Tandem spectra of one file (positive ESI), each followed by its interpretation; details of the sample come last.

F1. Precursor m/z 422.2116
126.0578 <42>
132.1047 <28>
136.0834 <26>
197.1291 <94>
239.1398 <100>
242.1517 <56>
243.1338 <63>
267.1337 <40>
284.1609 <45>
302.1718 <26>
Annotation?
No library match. No formula scored well. Mass differences fit C6H12O6 to 242.1517. RT = 1.1 min

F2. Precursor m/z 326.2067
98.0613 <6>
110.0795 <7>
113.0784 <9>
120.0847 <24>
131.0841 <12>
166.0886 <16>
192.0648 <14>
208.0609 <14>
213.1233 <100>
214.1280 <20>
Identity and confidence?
Best ion formula, uncertain: C16H28N3O4+. RT = 1.1 min

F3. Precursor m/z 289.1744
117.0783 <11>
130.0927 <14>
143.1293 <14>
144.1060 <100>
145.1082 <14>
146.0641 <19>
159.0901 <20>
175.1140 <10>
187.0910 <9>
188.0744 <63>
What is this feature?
Best ion formula, uncertain: C13H25N2O5+. A better scan would help confirm this. Some main peaks are unassigned, so the spectrum may be mixed. RT = 1.4 min

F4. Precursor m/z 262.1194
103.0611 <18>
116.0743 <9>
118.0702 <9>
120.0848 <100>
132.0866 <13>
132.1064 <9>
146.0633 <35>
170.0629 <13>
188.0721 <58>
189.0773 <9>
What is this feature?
The ion is C13H16N3O3+. A better scan would help confirm this. Some main peaks are unassigned, so the spectrum may be mixed. RT = 1.6 min

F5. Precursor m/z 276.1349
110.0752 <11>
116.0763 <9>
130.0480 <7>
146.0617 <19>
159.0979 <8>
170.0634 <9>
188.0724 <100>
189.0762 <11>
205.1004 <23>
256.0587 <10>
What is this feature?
Likely formula C14H17N3O3 ([M+H]+, ion C14H18N3O3+). RT = 1.7 min.
Possible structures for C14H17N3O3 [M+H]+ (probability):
- 0.39 Alanyl-tryptophan, CC(N)C(=O)NC(Cc1c[nH]c2ccccc12)C(=O)O
- 0.61 other
Fragment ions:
- 146.0617 C9H8NO+
- 188.0724 C11H10NO2+ (loss of C3H8N2O)

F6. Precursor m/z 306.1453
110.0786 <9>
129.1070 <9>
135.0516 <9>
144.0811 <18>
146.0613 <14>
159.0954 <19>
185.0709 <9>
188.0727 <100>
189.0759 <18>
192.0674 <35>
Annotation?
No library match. Ranked ion formulas (unconfirmed): C13H25NO5P+ (score 0.32, explains 56%). RT = 1.8 min

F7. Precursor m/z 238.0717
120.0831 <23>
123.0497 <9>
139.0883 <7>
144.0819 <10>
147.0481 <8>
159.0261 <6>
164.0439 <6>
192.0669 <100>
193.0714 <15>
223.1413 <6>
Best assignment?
Best ion formula, uncertain: C11H12NO5+. RT = 1.9 min.
Fragment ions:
- 192.0669 C10H10NO3+ (loss of CH2O2)

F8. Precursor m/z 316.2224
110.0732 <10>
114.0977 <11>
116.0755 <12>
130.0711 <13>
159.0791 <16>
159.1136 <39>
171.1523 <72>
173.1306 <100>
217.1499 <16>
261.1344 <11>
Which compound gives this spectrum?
Best ion formula, uncertain: C15H30N3O4+. RT = 2.1 min.
Possible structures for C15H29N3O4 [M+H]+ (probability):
- 0.29 CC(C)C(N)C(=O)NC(C(=O)NC(C(=O)O)C(C)C)C(C)C
- 0.71 other
Fragment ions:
- 159.0791 C9H9N3+•
- 159.1136 C7H15N2O2+
- 173.1306 C8H17N2O2+

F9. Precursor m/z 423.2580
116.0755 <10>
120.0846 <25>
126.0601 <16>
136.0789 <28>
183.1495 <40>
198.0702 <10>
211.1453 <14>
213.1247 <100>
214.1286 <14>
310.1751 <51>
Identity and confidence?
Best ion formula, uncertain: C21H35N4O5+. RT = 2.2 min.
Fragment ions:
- 183.1495 C10H19N2O+
- 211.1453 C11H19N2O2+
- 213.1247 C10H17N2O3+

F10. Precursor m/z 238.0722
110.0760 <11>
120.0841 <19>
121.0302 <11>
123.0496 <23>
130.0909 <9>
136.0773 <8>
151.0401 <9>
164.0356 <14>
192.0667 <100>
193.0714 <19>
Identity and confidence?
Likely formula C11H11NO5 ([M+H]+, ion C11H12NO5+). Likely class: Carboxylic acids and derivatives. A better scan would help confirm this. RT = 2.3 min.
Possible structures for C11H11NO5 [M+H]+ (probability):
- 0.15 CC(C(=O)O)N1Cc2c(O)cc(O)cc2C1=O (in silico)
- 0.85 other
Fragment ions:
- 121.0302 C7H5O2+
- 136.0773 C8H10NO+
- 151.0401 C8H7O3+ (loss of C3H5NO2)
- 164.0356 C8H6NO3+ (loss of C3H6O2)
- 192.0667 C10H10NO3+ (loss of CH2O2)

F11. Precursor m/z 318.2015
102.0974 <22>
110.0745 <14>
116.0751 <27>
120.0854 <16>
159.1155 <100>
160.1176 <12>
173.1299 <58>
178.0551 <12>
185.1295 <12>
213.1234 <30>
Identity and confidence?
Best ion formula, uncertain: C14H28N3O5+. RT = 2.4 min

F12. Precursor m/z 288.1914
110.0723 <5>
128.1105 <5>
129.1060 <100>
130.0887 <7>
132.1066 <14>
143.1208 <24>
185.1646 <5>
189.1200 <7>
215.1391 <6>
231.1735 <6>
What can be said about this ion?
Likely formula C13H25N3O4 ([M+H]+, ion C13H26N3O4+). Some main peaks are unassigned, so the spectrum may be mixed. RT = 2.4 min

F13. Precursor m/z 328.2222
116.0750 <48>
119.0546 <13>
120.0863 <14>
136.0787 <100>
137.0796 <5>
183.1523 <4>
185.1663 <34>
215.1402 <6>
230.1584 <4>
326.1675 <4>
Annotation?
The ion is C16H30N3O4+. A better scan would help confirm this. Some main peaks are unassigned, so the spectrum may be mixed. RT = 2.4 min

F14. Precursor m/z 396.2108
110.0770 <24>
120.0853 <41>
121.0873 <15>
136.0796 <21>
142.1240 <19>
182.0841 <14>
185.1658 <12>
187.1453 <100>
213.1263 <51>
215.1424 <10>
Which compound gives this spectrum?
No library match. No formula scored well. RT = 2.4 min

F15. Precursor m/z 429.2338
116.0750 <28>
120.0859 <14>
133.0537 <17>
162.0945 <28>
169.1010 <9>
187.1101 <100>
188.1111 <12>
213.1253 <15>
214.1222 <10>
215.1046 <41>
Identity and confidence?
Best ion formula, uncertain: C19H33N4O7+. RT = 2.5 min.
Fragment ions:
- 133.0537 C8H7NO+•
- 169.1010 C13H13+
- 187.1101 C8H15N2O3+
- 213.1253 C10H17N2O3+
- 215.1046 C9H15N2O4+

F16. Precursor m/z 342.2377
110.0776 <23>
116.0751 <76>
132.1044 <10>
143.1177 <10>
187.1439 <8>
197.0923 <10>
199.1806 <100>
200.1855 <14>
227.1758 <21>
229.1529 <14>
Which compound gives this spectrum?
Likely formula C17H31N3O4 ([M+H]+, ion C17H32N3O4+). RT = 2.6 min.
Possible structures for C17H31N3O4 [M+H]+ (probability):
- 0.20 Ile-Ile-Pro, CCC(C)C(N)C(=O)NC(C(=O)N1CCCC1C(=O)O)C(C)CC
- 0.17 Ile-Leu-Pro, CCC(C)C(N)C(=O)NC(CC(C)C)C(=O)N1CCCC1C(=O)O
- 0.10 Leu-Leu-Pro, CC(C)CC(N)C(=O)NC(CC(C)C)C(=O)N1CCCC1C(=O)O
- 0.09 Leu-Ile-Pro, CCC(C)C(NC(=O)C(N)CC(C)C)C(=O)N1CCCC1C(=O)O
- 0.44 other
Fragment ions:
- 143.1177 C7H15N2O+
- 187.1439 C9H19N2O2+
- 197.0923 C9H13N2O3+
- 199.1806 C11H23N2O+
- 227.1758 C12H23N2O2+

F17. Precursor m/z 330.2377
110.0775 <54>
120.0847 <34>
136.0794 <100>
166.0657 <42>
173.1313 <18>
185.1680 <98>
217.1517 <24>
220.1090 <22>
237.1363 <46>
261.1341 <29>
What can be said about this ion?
Best ion formula, uncertain: C16H32N3O4+. A better scan would help confirm this. Some main peaks are unassigned, so the spectrum may be mixed. RT = 2.7 min

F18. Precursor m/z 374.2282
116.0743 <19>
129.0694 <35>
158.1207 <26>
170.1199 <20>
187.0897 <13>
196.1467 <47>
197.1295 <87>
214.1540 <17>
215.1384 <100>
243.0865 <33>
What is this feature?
Best ion formula, uncertain: C17H32N3O6+. A better scan would help confirm this. RT = 2.8 min.
Fragment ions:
- 129.0694 C10H9+
- 197.1295 C10H17N2O2+

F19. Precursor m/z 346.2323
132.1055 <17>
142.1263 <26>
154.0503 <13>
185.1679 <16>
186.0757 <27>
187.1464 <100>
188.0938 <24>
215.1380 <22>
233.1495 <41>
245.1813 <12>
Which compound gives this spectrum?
Likely formula C16H31N3O5 ([M+H]+, ion C16H32N3O5+). A better scan would help confirm this. RT = 3.0 min.
Possible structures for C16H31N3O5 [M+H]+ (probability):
- 0.16 Thr-Ile-Ile, CCC(C)C(NC(=O)C(NC(=O)C(N)C(C)O)C(C)CC)C(=O)O
- 0.12 Thr-Leu-Ile, CCC(C)C(NC(=O)C(CC(C)C)NC(=O)C(N)C(C)O)C(=O)O
- 0.05 Thr-Ile-Leu, CCC(C)C(NC(=O)C(N)C(C)O)C(=O)NC(CC(C)C)C(=O)O
- 0.04 Thr-Leu-Leu, CC(C)CC(NC(=O)C(CC(C)C)NC(=O)C(N)C(C)O)C(=O)O
- 0.63 other
Fragment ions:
- 154.0503 C7H8NO3+
- 186.0757 C8H12NO4+
- 187.1464 C9H19N2O2+
- 188.0938 C8H14NO4+
- 233.1495 C10H21N2O4+

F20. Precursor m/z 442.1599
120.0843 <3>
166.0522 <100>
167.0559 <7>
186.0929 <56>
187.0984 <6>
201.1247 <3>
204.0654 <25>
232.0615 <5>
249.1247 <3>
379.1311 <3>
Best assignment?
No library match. Ranked ion formulas (unconfirmed): C22H24N3O7+ (score 0.37, explains 91%). RT = 3.0 min

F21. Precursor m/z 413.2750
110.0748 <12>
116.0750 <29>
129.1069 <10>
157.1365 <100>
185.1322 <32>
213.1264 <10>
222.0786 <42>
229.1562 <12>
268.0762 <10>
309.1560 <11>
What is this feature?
Best ion formula, uncertain: C20H37N4O5+. Some main peaks are unassigned, so the spectrum may be mixed. RT = 3.1 min

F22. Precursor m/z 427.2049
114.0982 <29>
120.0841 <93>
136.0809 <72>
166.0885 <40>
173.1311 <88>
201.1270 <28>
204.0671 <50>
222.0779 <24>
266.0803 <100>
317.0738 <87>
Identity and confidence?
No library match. No formula scored well. By mass alone: 166.0885 C9H12NO2+. RT = 3.1 min

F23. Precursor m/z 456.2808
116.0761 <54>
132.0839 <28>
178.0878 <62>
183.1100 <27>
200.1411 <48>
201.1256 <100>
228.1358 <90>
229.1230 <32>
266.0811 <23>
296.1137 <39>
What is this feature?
Best ion formula, uncertain: C21H38N5O6+. RT = 3.2 min.
Fragment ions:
- 178.0878 C10H12NO2+
- 183.1100 C4H15N4O4+
- 200.1411 C9H18N3O2+
- 201.1256 C9H17N2O3+
- 228.1358 C10H18N3O3+
- 229.1230 C15H17O2+
- 266.0811 C13H14O6+•
- 296.1137 C14H18NO6+

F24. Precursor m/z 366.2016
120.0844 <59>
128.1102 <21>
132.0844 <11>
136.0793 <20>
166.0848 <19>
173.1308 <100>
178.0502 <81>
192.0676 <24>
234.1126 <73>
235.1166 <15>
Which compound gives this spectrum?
Best ion formula, uncertain: C18H28N3O5+. RT = 3.2 min.
Possible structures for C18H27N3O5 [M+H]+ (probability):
- 0.14 Thr-Val-Phe, CC(C)C(NC(=O)C(N)C(C)O)C(=O)NC(Cc1ccccc1)C(=O)O
- 0.09 Ser-Leu-Phe, CC(C)CC(NC(=O)C(N)CO)C(=O)NC(Cc1ccccc1)C(=O)O
- 0.07 Leu-Ser-Phe, CC(C)CC(N)C(=O)NC(CO)C(=O)NC(Cc1ccccc1)C(=O)O
- 0.06 Val-Thr-Phe, CC(C)C(N)C(=O)NC(C(=O)NC(Cc1ccccc1)C(=O)O)C(C)O
- 0.03 Ser-Ile-Phe, CCC(C)C(NC(=O)C(N)CO)C(=O)NC(Cc1ccccc1)C(=O)O
- 0.61 other
Fragment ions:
- 173.1308 C8H17N2O2+
- 178.0502 C9H8NO3+
- 192.0676 C10H10NO3+
- 234.1126 C13H16NO3+

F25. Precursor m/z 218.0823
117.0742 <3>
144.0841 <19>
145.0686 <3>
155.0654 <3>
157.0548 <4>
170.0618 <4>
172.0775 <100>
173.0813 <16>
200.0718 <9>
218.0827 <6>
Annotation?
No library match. Ranked ion formulas (unconfirmed): C12H12NO3+ (score 0.83, explains 42%). The first would be C12H11NO3 as [M+H]+. If C12H12NO3+: fragments: 200.0718 C12H10NO2+, 172.0775 C11H10NO+, 170.0618 C11H8NO+. Mass differences fit CH2O2 to 172.0775, C2H2O3 to 144.0841. RT = 3.2 min

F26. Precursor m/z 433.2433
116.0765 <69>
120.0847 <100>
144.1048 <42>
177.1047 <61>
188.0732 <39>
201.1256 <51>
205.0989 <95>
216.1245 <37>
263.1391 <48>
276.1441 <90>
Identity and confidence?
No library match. No formula scored well. RT = 3.3 min

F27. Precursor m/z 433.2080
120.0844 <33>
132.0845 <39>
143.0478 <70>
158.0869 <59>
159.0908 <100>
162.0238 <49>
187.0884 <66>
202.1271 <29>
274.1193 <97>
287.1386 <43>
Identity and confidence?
Best ion formula, uncertain: C21H29N4O6+. RT = 3.4 min.
Fragment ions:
- 143.0478 C8H5N3+•
- 187.0884 C11H11N2O+
- 274.1193 C14H16N3O3+

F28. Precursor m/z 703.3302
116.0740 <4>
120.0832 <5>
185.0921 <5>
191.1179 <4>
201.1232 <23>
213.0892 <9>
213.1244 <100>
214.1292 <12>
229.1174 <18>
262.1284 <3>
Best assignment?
Best ion formula, uncertain: C33H47N6O11+. RT = 3.4 min.
Fragment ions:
- 185.0921 C8H13N2O3+
- 213.1244 C10H17N2O3+
- 229.1174 C8H15N5O3+•

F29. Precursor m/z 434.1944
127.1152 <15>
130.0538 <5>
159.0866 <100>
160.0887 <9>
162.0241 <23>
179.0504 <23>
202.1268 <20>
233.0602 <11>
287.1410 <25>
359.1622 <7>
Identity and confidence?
Likely formula C18H31N3O7S ([M+H]+, ion C18H32N3O7S+). Some main peaks are unassigned, so the spectrum may be mixed. RT = 3.4 min

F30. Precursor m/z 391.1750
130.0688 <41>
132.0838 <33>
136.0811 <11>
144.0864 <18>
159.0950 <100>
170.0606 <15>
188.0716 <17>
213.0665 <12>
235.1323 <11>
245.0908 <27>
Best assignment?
The ion is C22H23N4O3+. Some main peaks are unassigned, so the spectrum may be mixed. RT = 3.4 min

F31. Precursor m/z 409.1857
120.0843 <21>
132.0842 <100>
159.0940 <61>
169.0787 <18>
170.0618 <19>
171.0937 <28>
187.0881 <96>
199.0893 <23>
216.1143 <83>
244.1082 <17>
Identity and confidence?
The ion is C22H25N4O4+. RT = 3.4 min.
Fragment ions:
- 170.0618 C11H8NO+
- 171.0937 C11H11N2+
- 187.0881 C11H11N2O+
- 199.0893 C12H11N2O+
- 216.1143 C12H14N3O+
- 244.1082 C13H14N3O2+

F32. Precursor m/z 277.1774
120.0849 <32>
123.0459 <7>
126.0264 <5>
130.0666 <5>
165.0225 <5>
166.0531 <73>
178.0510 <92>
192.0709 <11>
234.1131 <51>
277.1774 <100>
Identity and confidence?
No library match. No formula scored well. RT = 3.5 min

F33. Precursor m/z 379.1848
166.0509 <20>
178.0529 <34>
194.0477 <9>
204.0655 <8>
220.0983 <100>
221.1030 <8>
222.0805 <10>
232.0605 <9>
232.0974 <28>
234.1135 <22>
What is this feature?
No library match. Ranked ion formulas (unconfirmed): C19H27N2O6+ (score 0.26, explains 89%). RT = 3.6 min

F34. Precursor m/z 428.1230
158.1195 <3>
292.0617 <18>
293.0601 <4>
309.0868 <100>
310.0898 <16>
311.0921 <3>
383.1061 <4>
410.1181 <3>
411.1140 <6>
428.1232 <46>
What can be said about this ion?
Best ion formula, uncertain: C24H18N3O5+. RT = 3.7 min.
Fragment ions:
- 292.0617 C17H10NO4+
- 309.0868 C17H13N2O4+
- 428.1232 C24H18N3O5+ (precursor)

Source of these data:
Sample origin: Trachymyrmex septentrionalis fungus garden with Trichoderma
Acquired on: impact
Preparation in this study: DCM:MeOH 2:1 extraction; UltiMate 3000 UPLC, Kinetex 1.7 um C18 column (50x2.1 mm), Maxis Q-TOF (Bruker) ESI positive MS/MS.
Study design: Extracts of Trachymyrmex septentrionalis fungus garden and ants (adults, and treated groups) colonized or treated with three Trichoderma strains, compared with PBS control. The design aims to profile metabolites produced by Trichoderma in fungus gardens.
Material: fungus garden
Extract: dichloromethane-methanol 2:1
Treatment: Trichoderma sp. JKS1884
Title: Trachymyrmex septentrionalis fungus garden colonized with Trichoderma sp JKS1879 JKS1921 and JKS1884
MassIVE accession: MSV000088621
